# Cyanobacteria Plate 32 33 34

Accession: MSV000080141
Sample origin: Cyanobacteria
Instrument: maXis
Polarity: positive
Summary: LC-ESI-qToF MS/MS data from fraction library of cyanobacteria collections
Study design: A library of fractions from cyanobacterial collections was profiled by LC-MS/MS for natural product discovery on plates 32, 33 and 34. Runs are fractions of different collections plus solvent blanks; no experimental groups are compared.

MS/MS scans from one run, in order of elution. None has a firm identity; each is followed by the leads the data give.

add_spectrum(spectrum="S1", precursor_mz=962.5041, rt_seconds=382, mz_values=np.array([135.0806, 136.0844, 173.0953, 185.0939, 209.1163, 210.1208, 325.1797, 327.1995, 385.1784, 492.2222, 493.2563, 494.2635, 495.2625, 777.4047, 778.4067, 779.3939, 780.3997, 962.5050]), intensity_values=np.array([56, 6, 8, 7, 100, 27, 28, 6, 5, 9, 50, 24, 4, 18, 8, 5, 5, 16]), assignment=["C9H11O+", "", "C12H13O+", "", "C12H17O3+", "", "C21H25O3+", "C14H31O8+", "C26H25O3+", "C25H34NO9+", "C30H37O6+", "", "", "C44H59NO11+•", "", "", "", "precursor"])
Annotation: Tentative composition C57H72NO12+. Another ion of the same compound would help confirm this.

add_spectrum(spectrum="S2", precursor_mz=512.4158, rt_seconds=382, mz_values=np.array([133.0869, 177.1104, 192.1206, 221.1413, 327.2010, 328.2030, 329.2094, 495.3918, 496.3823, 497.3969, 509.3330, 510.3423, 512.4156]), intensity_values=np.array([13, 20, 5, 3, 100, 17, 8, 9, 7, 3, 8, 6, 35]), assignment=["C6H13O3+", "", "", "", "C14H31O8+ (loss of C12H27N)", "", "", "C26H55O8+ (loss of NH3)", "C25H54NO8+ (loss of CH4)", "", "", "", "precursor"])
Annotation: Ion C26H58NO8+, likely [M+NH4]+ of C26H54O8; structure open. Likely class: Organooxygen compounds. A better scan would help confirm this.
Ranked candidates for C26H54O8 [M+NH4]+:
Dodecylheptaglycol, CCCCCCCCCCCCOCCOCCOCCOCCOCCOCCOCCO: 0.31
CCCCCCCCCCC(C)OCCOCCOCCOCCOCCOCCOCCO (in silico): 0.04
CCCCCCCC(CCCC)OCCOCCOCCOCCOCCOCCOCCO: 0.03
something else: 0.62

add_spectrum(spectrum="S3", precursor_mz=468.3884, rt_seconds=386, mz_values=np.array([133.0849, 149.0263, 177.1115, 178.1113, 235.0931, 283.1744, 284.1775, 383.1104, 401.1198, 451.3581, 452.3659, 466.2986, 468.3903]), intensity_values=np.array([16, 7, 12, 5, 3, 100, 15, 5, 3, 10, 6, 6, 13]), assignment=["", "", "", "", "", "C12H27O7+ (loss of C12H27N)", "", "", "", "", "", "", "precursor"])
Annotation: Ion C24H54NO7+, likely [M+NH4]+ of C24H50O7; structure open. Likely class: Organooxygen compounds. A better scan would help confirm this.
Ranked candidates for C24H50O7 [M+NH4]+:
Hexaethylene glycol monododecyl ether, CCCCCCCCCCCCOCCOCCOCCOCCOCCOCCO: 0.41
CCCCCCCCCCC(C)OCCOCCOCCOCCOCCOCCO (in silico): 0.04
CCCCCCCC(CCCC)OCCOCCOCCOCCOCCOCCO: 0.03
something else: 0.52

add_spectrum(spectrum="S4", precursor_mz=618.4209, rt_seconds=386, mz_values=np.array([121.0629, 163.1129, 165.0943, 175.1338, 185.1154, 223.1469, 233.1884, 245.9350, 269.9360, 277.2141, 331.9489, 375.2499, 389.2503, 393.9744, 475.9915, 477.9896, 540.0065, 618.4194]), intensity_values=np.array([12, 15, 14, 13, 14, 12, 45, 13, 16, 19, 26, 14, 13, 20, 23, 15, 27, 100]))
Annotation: Tentative composition C32H60NO10+. A better scan would help confirm this.

add_spectrum(spectrum="S5", precursor_mz=577.3724, rt_seconds=388, mz_values=np.array([101.0596, 107.0469, 135.0802, 136.0827, 143.0903, 145.0994, 160.1775, 173.0960, 174.0976, 175.1125, 191.1059, 209.1180, 235.1321, 253.1407, 309.2060, 310.2081, 575.4066, 577.3759]), intensity_values=np.array([8, 4, 55, 10, 4, 4, 3, 26, 9, 7, 10, 5, 9, 11, 100, 19, 6, 4]), assignment=["C5H9O2+", "", "C9H11O+", "", "", "", "", "C12H13O+", "", "C12H15O+", "C12H15O2+", "C12H17O3+", "C14H19O3+", "", "C18H29O4+", "", "", "precursor"])
Annotation: Ion C33H53O8+, likely [M+H]+ of C33H52O8; structure open.
Ranked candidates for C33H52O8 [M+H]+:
CCCCOCCOCC(O)COc1ccc(C(C)(C)c2ccc(OCC(O)COCCOCCCC)cc2)cc1 (in silico): 0.17
something else: 0.83

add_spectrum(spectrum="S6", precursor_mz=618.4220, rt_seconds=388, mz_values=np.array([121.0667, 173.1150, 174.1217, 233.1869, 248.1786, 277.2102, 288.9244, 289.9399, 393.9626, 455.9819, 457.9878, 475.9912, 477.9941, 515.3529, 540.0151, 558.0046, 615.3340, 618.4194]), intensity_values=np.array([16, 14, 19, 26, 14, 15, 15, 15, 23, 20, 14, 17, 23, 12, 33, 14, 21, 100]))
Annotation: Tentative composition C32H60NO10+. A better scan would help confirm this. Some main peaks are unassigned, so the spectrum may be mixed.

add_spectrum(spectrum="S7", precursor_mz=706.4733, rt_seconds=389, mz_values=np.array([121.0654, 149.0979, 165.0894, 177.1306, 191.1045, 219.1224, 233.1893, 234.1895, 263.1464, 277.2155, 278.2227, 321.2484, 363.1902, 375.2343, 577.3420, 689.4440, 690.4464, 706.4736]), intensity_values=np.array([1, 1, 5, 1, 1, 2, 12, 2, 1, 7, 2, 1, 1, 1, 1, 2, 1, 100]), assignment=["C8H9O+", "", "", "", "", "C10H19O5+", "C16H25O+", "", "", "C18H29O2+", "C18H30O2+•", "", "", "", "", "C36H65O12+ (loss of NH3)", "C35H64NO12+ (loss of CH4)", "precursor"])
Annotation: Ion C36H68NO12+, likely [M+NH4]+ of C36H64O12; structure open. A better scan would help confirm this.
Ranked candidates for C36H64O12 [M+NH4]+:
CCCCCCCCc1ccc(OCCOCCOCCOCCOCCOCCOCCOCCOCCOCCOC(C)=O)cc1: 0.18
CC(=O)OCCOCCOCCOCCOCCOCCOCCOCCOCCOCCOc1ccc(C(C)(C)CC(C)(C)C)cc1 (in silico): 0.12
something else: 0.70

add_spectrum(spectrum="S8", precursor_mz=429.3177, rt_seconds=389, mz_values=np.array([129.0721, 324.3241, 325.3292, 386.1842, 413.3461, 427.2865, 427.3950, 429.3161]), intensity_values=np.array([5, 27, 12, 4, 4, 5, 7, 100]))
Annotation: Tentative composition C22H46NaO6+. Another ion of the same compound would help confirm this.

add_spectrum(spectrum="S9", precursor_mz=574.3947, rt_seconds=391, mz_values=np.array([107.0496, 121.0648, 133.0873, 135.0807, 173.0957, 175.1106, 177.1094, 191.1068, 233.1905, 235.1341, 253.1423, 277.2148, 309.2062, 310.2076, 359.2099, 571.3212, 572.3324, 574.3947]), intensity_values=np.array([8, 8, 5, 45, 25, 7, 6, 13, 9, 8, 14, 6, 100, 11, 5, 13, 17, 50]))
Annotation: Small ions: 135.0807 C9H11O+, 107.0496 C7H7O+. No formula scored well. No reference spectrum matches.

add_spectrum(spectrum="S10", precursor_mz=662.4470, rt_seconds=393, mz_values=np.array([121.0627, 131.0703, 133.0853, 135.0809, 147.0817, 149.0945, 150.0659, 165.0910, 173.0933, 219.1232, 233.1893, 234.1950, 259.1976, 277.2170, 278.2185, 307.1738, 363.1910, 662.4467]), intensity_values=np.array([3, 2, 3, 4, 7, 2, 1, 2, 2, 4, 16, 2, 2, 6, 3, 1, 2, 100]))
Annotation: Small ions: 135.0809 C9H11O+. No formula scored well. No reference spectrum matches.

add_spectrum(spectrum="S11", precursor_mz=717.3996, rt_seconds=394, mz_values=np.array([107.0500, 135.0809, 136.0816, 173.0963, 191.1035, 209.1171, 210.1194, 239.0984, 265.1792, 266.1830, 325.1772, 326.1802, 493.2568, 494.2612, 495.2767, 549.3198, 550.3221, 715.4733]), intensity_values=np.array([8, 100, 15, 17, 10, 37, 9, 6, 20, 7, 24, 7, 83, 25, 9, 32, 14, 6]), assignment=["C7H7O+", "C9H11O+", "", "C12H13O+", "", "C12H17O3+", "", "", "C16H25O3+", "", "", "", "C30H37O6+", "", "C30H39O6+", "C34H45O6+ (loss of C9H12O3)", "", ""])
Annotation: Tentative composition C43H57O9+.

add_spectrum(spectrum="S12", precursor_mz=706.4727, rt_seconds=396, mz_values=np.array([121.0706, 131.0721, 166.0955, 233.1883, 277.2108, 317.2120, 321.2281, 689.4463, 706.4712]), intensity_values=np.array([7, 7, 5, 22, 7, 6, 7, 6, 100]), assignment=["", "C9H9N+•", "", "C16H25O+", "", "C20H29O3+", "C16H33O6+", "C36H65O12+ (loss of NH3)", "precursor"])
Annotation: Tentative composition C36H68NO12+.
Ranked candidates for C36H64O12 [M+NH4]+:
CCCCCCCCc1ccc(OCCOCCOCCOCCOCCOCCOCCOCCOCCOCCOCC=O)cc1: 0.12
CCCCCCCCc1ccc(OCCOCCOCCOCCOCCOCCOCCOCCOCCOCCOC(C)=O)cc1: 0.03
something else: 0.85

add_spectrum(spectrum="S13", precursor_mz=533.3457, rt_seconds=398, mz_values=np.array([107.0498, 131.1072, 135.0803, 136.0836, 157.0971, 161.0963, 173.0953, 175.1093, 209.1160, 235.1322, 253.1433, 265.1796, 266.1831, 309.2044, 397.2345, 427.2968, 531.3798]), intensity_values=np.array([5, 3, 48, 7, 4, 4, 10, 6, 12, 3, 7, 100, 15, 18, 5, 4, 4]), assignment=["C7H7O+", "", "C9H11O+", "", "", "C11H13O+", "C12H13O+", "", "C12H17O3+", "", "C14H21O4+", "C16H25O3+", "", "C18H29O4+", "", "", ""])
Annotation: [M+H]+ of C31H48O7; a weak lead is CCCCOCCOCC(O)COc1ccc(C(C)(C)c2ccc(OCC(O)COCCCC)cc2)cc1 or something close to it. Likely class: Benzene and substituted derivatives.
Ranked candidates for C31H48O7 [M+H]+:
CCCCOCCOCC(O)COc1ccc(C(C)(C)c2ccc(OCC(O)COCCCC)cc2)cc1: 0.35
CC(C)COCCOCC(O)COc1ccc(C(C)(C)c2ccc(OCC(O)COCC(C)C)cc2)cc1 (in silico): 0.03
something else: 0.62

add_spectrum(spectrum="S14", precursor_mz=618.4224, rt_seconds=398, mz_values=np.array([121.0648, 131.0712, 133.0869, 147.0809, 149.0966, 165.0910, 177.1267, 219.1229, 233.1913, 234.1917, 277.2152, 278.2207, 405.4095, 459.4410, 475.9870, 489.2664, 601.3925, 618.4219]), intensity_values=np.array([4, 1, 1, 2, 2, 3, 1, 2, 12, 2, 8, 2, 2, 5, 1, 1, 4, 100]), assignment=["C8H9O+", "C6H11O3+", "C6H13O3+", "C10H11O+", "C10H13O+", "C10H13O2+", "C12H17O+", "C10H19O5+", "C16H25O+", "", "C18H29O2+", "", "C28H53O+", "", "", "C24H41O10+ (loss of C8H19N)", "C32H57O10+ (loss of NH3)", "precursor"])
Annotation: [M+NH4]+ of C32H56O10; a weak lead is CCCCCCCCc1ccc(OCCOCCOCCOCCOCCOCCOCCOCCC(=O)OC)cc1 or something close to it.
Ranked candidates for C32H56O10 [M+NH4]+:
CCCCCCCCc1ccc(OCCOCCOCCOCCOCCOCCOCCOCCC(=O)OC)cc1: 0.31
CCCCCCCCc1ccc(OCCOCCOCCOCCOCCOCCOCCOCCOCC=O)cc1: 0.09
CCCCCCCCc1ccc(OCCOCCOCCOCCOCCOCCOCCOCCOC(C)=O)cc1: 0.06
something else: 0.54

add_spectrum(spectrum="S15", precursor_mz=550.3735, rt_seconds=400, mz_values=np.array([107.0495, 131.1069, 135.0801, 136.0831, 161.0954, 173.0953, 175.1102, 191.1078, 209.1171, 235.1345, 253.1416, 265.1790, 266.1829, 309.2041, 310.2081, 533.3440, 534.3539]), intensity_values=np.array([4, 8, 55, 6, 4, 15, 7, 5, 4, 4, 8, 100, 22, 14, 7, 18, 4]), assignment=["", "C7H15O2+", "C9H11O+", "", "", "C12H13O+", "", "C12H15O2+", "C12H17O3+", "", "C14H21O4+", "C16H25O3+", "", "C18H29O4+", "", "C31H49O7+ (loss of NH3)", ""])
Annotation: [M+NH4]+ of C31H48O7; best candidate, uncertain: CCCCOCCOCC(O)COc1ccc(C(C)(C)c2ccc(OCC(O)COCCCC)cc2)cc1. Likely class: Benzene and substituted derivatives.
Ranked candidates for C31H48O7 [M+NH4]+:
CCCCOCCOCC(O)COc1ccc(C(C)(C)c2ccc(OCC(O)COCCCC)cc2)cc1: 0.62
CC(C)COCCOCC(O)COc1ccc(C(C)(C)c2ccc(OCC(O)COCC(C)C)cc2)cc1 (in silico): 0.03
something else: 0.35
